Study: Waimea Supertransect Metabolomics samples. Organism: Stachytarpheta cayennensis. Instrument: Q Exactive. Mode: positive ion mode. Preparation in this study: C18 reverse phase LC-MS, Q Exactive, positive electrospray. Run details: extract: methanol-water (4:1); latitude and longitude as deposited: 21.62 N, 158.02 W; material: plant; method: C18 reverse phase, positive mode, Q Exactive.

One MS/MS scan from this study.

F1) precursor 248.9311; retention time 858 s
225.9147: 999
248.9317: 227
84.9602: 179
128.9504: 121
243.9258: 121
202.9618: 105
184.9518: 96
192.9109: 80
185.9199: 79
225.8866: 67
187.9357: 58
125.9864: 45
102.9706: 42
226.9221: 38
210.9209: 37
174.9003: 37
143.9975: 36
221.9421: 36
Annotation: Reads as inorganic or metal-containing ion. (p = 0.80)
